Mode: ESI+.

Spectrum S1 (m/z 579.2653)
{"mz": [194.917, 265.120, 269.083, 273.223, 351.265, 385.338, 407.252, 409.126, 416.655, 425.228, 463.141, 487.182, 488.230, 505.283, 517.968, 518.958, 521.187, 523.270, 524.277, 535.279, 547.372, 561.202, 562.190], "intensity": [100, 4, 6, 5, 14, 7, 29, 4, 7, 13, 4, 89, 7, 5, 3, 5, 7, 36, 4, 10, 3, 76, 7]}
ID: Ion formula probably C28H45NaO9P+. This ion alone may not settle the call. Much of the strong signal is not assigned to this ion. tR 12.1 min.

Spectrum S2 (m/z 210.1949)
{"mz": [96.080, 98.096, 113.107, 136.112, 138.127, 148.111, 149.119, 150.091, 150.127, 151.122, 152.106, 153.109, 153.138, 164.106, 168.101, 192.137, 193.169, 210.195], "intensity": [8, 23, 8, 3, 39, 11, 18, 16, 4, 5, 8, 15, 100, 14, 4, 9, 19, 23], "annotation": ["C6H10N+", "C6H12N+", "C6H13N2+ (C6H11N lost)", "", "C9H16N+ (C3H8N2 lost)", "", "C10H15N+•", "", "C10H16N+ (C2H8N2 lost)", "", "", "", "C9H17N2+ (C3H7N lost)", "", "", "", "C12H21N2+ (NH3 lost)", "precursor"]}
ID: C12H24N3+; most likely C12H23N3 as [M+H]+. No structure assigned. Estimated probability 0.84. tR 12.6 min.

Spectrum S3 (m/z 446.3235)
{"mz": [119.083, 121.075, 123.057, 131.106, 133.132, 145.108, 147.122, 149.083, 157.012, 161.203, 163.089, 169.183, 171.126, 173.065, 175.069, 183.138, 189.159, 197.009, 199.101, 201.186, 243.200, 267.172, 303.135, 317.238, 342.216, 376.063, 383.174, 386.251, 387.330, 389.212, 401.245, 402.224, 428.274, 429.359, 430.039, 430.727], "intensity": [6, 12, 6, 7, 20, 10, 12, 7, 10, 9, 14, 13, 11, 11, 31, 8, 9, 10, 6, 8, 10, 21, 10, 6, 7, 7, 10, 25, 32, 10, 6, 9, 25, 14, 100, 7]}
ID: Ion formula probably C27H44NO4+. tR 12.7 min.

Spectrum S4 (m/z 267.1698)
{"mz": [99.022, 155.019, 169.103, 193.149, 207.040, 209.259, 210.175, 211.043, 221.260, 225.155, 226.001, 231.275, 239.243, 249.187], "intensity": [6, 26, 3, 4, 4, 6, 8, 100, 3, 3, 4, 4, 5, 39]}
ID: Ion formula C12H28O4P+; adduct and structure open. This scan alone may not settle the call. Much of the strong signal is not assigned to this ion. tR 12.8 min.

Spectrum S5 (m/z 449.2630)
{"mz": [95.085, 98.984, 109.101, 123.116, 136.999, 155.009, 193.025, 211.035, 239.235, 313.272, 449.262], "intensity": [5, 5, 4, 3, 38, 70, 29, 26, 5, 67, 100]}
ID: Candidate ion formulas, none certain: C22H42O7P+, score 0.48. By mass alone: 109.101 C8H13+, 95.085 C7H11+. tR 13.6 min.

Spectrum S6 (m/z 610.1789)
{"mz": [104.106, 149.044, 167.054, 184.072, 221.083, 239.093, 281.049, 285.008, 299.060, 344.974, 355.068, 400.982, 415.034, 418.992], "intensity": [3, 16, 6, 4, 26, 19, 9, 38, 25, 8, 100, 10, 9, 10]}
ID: Reads as siloxane background ion. Estimated probability 0.95. tR 13.9 min.

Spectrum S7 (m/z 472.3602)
{"mz": [103.075, 121.064, 133.085, 165.090, 177.111, 209.116, 227.126, 233.188, 271.153, 277.215, 315.178, 321.243, 427.302, 472.359], "intensity": [9, 18, 41, 33, 7, 16, 4, 5, 3, 13, 100, 3, 23, 28], "annotation": ["C5H11O2+", "C8H9O+", "", "C10H13O2+", "", "C12H17O3+", "", "C16H25O+", "", "", "C16H27O6+", "", "C24H43O6+ (C2H7N lost)", "precursor"]}
ID: C26H50NO6+; most likely C26H46O6 as [M+NH4]+. No structure assigned. Likely class: Benzene and substituted derivatives. Estimated probability 0.84. tR 14.0 min.
Structure candidates for C26H46O6 [M+NH4]+, most likely first: 0.12 CCOCCOCCOCCOCCOCCOc1ccc(C(C)(C)CC(C)(C)C)cc1; 0.03 CCCCCCCC(C)(C)c1ccc(OCCOCCOCCOCCOCCO)cc1 (in silico); 0.85 something else

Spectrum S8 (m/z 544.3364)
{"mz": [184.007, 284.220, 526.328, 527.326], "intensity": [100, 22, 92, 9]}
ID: Candidate ion formulas, none certain: C28H51NO7P+, score 0.80. Top candidate: [M+H]+ of C28H50NO7P. If C28H51NO7P+: fragment formulas: 526.328 C28H49NO6P+, 284.220 C16H30NO3+. Mass differences fit H2O to 526.328. tR 14.1 min.

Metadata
Organism: Mus musculus
Study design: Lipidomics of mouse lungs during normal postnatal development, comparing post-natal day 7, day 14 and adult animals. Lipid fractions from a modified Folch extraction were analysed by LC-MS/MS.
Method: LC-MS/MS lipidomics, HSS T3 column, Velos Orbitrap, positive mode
Material: lung
Strain: C57BL/6J
Title: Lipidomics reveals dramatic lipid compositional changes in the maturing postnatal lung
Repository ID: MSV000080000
